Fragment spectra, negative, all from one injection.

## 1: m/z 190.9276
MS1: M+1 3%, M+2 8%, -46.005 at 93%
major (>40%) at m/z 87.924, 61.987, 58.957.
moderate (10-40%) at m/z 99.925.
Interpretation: Reads as inorganic or metal-containing ion. Observed at 561 s. Collision energy 60.

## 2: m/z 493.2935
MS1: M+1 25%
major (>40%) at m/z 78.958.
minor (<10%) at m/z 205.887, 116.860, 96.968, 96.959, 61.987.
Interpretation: Tentative composition C24H46O8P-. Some main peaks are unassigned, so the spectrum may be mixed. Observed at 560 s. Collision energy 60.

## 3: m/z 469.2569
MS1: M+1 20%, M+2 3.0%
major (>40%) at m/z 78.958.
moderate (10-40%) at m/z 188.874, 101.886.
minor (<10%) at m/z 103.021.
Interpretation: Tentative composition C21H42O9P-. Observed at 565 s. Collision energy 60.

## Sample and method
MS platform: Thermo Q Exactive Orbitrap
Sample: run type: pooled QC; chromatography: Reversed phase; ACQUITY UPLC HSS T3 (100 x 2.1mm, 1.8um); duration: 2 weeks; material: Feces
Dataset: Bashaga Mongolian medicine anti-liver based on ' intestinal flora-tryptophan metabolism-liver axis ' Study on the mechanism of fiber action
